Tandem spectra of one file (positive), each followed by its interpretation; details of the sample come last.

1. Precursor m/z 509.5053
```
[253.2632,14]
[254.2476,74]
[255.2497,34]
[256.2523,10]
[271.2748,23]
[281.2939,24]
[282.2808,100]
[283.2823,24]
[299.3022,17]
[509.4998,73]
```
Tentative composition C32H65N2O2+. A better scan would help confirm this. Retention 582 s.

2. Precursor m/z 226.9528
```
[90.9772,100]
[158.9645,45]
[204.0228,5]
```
Reads as salt cluster ion (C3H3O6Na4+). A better scan would help confirm this. Estimated probability 0.95. Retention 619 s.

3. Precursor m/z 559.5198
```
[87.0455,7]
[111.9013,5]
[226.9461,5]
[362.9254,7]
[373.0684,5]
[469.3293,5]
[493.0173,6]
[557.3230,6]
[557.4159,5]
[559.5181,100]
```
Tentative composition C34H68N2NaO2+. Another ion of the same compound would help confirm this. Retention 622 s.

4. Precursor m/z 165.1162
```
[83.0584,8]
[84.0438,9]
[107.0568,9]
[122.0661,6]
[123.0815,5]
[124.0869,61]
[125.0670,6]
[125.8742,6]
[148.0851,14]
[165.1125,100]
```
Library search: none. Formula: undetermined. Retention 596 s.

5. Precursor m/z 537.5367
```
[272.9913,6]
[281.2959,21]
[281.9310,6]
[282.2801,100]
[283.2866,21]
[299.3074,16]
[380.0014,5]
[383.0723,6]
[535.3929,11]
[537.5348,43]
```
Tentatively N-[2-(hexadecanoylamino)ethyl]hexadecanamide, CCCCCCCCCCCCCCCC(=O)NCCNC(=O)CCCCCCCCCCCCCCC or a related isomer (C34H68N2O2, [M+H]+). Likely class: Fatty Acyls. Estimated probability 0.68. Retention 626 s.
Annotated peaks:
  m/z 281.2959 C18H37N2+
  m/z 282.2801 C18H36NO+
  m/z 537.5348 C34H69N2O2+ precursor
Candidates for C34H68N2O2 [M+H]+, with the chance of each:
  N-[2-(hexadecanoylamino)ethyl]hexadecanamide, CCCCCCCCCCCCCCCC(=O)NCCNC(=O)CCCCCCCCCCCCCCC, p=68%
  not listed, p=32%

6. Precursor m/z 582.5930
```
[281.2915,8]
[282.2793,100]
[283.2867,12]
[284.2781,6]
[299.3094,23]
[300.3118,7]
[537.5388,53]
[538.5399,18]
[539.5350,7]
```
Tentatively N-[2-(hexadecanoylamino)ethyl]octadecanamide, CCCCCCCCCCCCCCCCCC(=O)NCCNC(=O)CCCCCCCCCCCCCCC or a related isomer (C36H72N2O2, [M+NH4]+). A better scan would help confirm this. Estimated probability 0.67. Retention 629 s.
Annotated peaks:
  m/z 282.2793 C18H36NO+
Candidates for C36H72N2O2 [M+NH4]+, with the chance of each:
  N-[2-(hexadecanoylamino)ethyl]octadecanamide, CCCCCCCCCCCCCCCCCC(=O)NCCNC(=O)CCCCCCCCCCCCCCC, p=67%
  not listed, p=33%

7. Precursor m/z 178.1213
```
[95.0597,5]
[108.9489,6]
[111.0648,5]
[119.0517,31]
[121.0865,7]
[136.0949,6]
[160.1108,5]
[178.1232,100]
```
Ion formula C11H16NO+; adduct and structure open. A better scan would help confirm this. Retention 581 s.

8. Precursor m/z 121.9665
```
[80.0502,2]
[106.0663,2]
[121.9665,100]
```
Reads as inorganic or metal-containing ion. A better scan would help confirm this. Estimated probability 0.51. Retention 627 s.

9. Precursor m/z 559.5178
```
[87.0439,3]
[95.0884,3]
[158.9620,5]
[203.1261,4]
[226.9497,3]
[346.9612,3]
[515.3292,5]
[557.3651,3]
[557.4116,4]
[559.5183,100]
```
Tentative composition C34H68N2NaO2+. Another ion of the same compound would help confirm this. Retention 623 s.

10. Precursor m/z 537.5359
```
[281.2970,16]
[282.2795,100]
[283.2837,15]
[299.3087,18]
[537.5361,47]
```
Likely formula C34H68N2O2 ([M+H]+, ion C34H69N2O2+). A better scan would help confirm this. Estimated probability 0.93. Retention 628 s.
Annotated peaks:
  m/z 282.2795 C18H36NO+
  m/z 537.5361 C34H69N2O2+ precursor
Candidates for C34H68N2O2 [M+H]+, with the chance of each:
  N-[2-(hexadecanoylamino)ethyl]hexadecanamide, CCCCCCCCCCCCCCCC(=O)NCCNC(=O)CCCCCCCCCCCCCCC, p=45%
  not listed, p=55%

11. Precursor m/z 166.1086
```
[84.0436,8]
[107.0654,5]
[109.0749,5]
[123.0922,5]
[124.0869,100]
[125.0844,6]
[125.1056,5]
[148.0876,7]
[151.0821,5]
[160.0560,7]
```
Tentative composition C7H12N5+. This spectrum alone may not be enough to confirm it. Estimated probability 0.84. Retention 591 s.
Annotated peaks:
  m/z 109.0749 C6H9N2+ loss of CH3N3
  m/z 124.0869 C6H10N3+ loss of CH2N2
Candidates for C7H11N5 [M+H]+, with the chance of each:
  2-(4,6-dimethylpyrimidin-2-yl)guanidine, Cc1cc(C)nc(N=C(N)N)n1, p=15%
  2-(2,6-dimethylpyrimidin-4-yl)guanidine, Cc1cc(N=C(N)N)nc(C)n1, p=6%
  not listed, p=79%

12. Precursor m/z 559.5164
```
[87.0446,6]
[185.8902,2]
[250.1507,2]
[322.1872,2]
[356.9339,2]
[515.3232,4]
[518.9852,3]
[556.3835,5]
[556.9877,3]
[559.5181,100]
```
Tentative composition C34H68N2NaO2+. Another ion of the same compound would help confirm this. Retention 624 s.

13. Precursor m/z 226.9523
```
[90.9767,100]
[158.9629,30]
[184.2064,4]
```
Reads as salt cluster ion (C3H3O6Na4+). Estimated probability 0.97. Retention 618 s.

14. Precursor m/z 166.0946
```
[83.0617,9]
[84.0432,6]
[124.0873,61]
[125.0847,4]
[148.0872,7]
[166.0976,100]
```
Likely formula C8H11N3O ([M+H]+, ion C8H12N3O+). Estimated probability 0.88. Retention 581 s.
Annotated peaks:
  m/z 84.0432 C4H6NO+ loss of C4H6N2
  m/z 124.0873 C6H10N3+ loss of C2H2O
  m/z 148.0872 C8H10N3+ loss of H2O
  m/z 166.0976 C8H12N3O+ precursor
Candidates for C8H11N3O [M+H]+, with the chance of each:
  CC(=O)Nc1ccc(C)c(N)n1 (in silico), p=8%
  CC(=O)Nc1cc(C)cc(N)n1 (in silico), p=4%
  CC(=O)Nc1nc(N)ccc1C (in silico), p=3%
  not listed, p=85%

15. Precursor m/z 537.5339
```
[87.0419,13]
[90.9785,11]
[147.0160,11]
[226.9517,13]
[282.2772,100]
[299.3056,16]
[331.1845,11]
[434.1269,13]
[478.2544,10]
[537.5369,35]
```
Likely formula C34H68N2O2 ([M+H]+, ion C34H69N2O2+). Likely class: Fatty Acyls. Estimated probability 0.75. Retention 621 s.
Annotated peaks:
  m/z 282.2772 C18H36NO+
  m/z 299.3056 C18H39N2O+
  m/z 537.5369 C34H69N2O2+ precursor
Candidates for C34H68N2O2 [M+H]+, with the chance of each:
  N-[2-(hexadecanoylamino)ethyl]hexadecanamide, CCCCCCCCCCCCCCCC(=O)NCCNC(=O)CCCCCCCCCCCCCCC, p=38%
  not listed, p=62%

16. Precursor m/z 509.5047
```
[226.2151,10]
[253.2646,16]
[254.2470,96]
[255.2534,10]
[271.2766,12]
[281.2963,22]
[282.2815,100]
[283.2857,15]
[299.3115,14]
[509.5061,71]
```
Tentative composition C32H65N2O2+. A better scan would help confirm this. Retention 583 s.

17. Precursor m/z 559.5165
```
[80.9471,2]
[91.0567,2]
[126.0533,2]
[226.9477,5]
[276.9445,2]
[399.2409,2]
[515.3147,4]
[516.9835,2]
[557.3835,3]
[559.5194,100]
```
Tentative composition C34H68N2NaO2+. Another ion of the same compound would help confirm this. Retention 625 s.

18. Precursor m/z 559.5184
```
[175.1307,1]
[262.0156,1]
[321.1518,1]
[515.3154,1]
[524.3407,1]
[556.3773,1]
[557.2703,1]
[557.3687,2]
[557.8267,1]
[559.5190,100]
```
Tentative composition C34H68N2NaO2+. Another ion of the same compound would help confirm this. Retention 626 s.

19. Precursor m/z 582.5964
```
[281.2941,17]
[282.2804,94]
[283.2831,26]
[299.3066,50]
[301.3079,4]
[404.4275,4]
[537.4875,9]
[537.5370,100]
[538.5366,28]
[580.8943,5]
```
Tentatively N-[2-(hexadecanoylamino)ethyl]octadecanamide, CCCCCCCCCCCCCCCCCC(=O)NCCNC(=O)CCCCCCCCCCCCCCC or a related isomer (C36H72N2O2, [M+NH4]+). Estimated probability 0.68. Retention 630 s.
Annotated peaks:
  m/z 281.2941 C18H37N2+
  m/z 299.3066 C18H39N2O+
  m/z 537.5370 C34H69N2O2+ loss of C2H7N
Candidates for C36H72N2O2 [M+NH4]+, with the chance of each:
  N-[2-(hexadecanoylamino)ethyl]octadecanamide, CCCCCCCCCCCCCCCCCC(=O)NCCNC(=O)CCCCCCCCCCCCCCC, p=68%
  not listed, p=32%

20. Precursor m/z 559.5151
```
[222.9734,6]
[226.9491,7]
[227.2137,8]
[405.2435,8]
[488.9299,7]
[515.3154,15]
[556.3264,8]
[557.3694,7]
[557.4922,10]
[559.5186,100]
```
Tentative composition C34H68N2NaO2+. Another ion of the same compound would help confirm this. Retention 591 s.

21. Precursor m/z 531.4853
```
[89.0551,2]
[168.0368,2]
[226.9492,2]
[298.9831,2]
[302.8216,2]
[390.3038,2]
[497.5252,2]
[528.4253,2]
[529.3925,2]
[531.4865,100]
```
Ion formula C32H64N2NaO2+; adduct and structure open. Another ion of the same compound would help confirm this. Retention 582 s.

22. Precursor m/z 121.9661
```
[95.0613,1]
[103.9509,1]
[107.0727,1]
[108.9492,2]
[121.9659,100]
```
Reads as inorganic or metal-containing ion. Estimated probability 0.80. Retention 607 s.

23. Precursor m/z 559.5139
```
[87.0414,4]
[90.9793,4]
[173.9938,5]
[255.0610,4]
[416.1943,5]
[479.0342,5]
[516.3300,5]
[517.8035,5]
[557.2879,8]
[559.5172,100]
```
Tentative composition C34H68N2NaO2+. Another ion of the same compound would help confirm this. Retention 620 s.

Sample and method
MS platform: maXis
Study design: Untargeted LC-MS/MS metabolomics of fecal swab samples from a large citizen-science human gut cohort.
Sample metadata: run type: blank
Title: AmericanGut3K dataset
Tags: Fecal
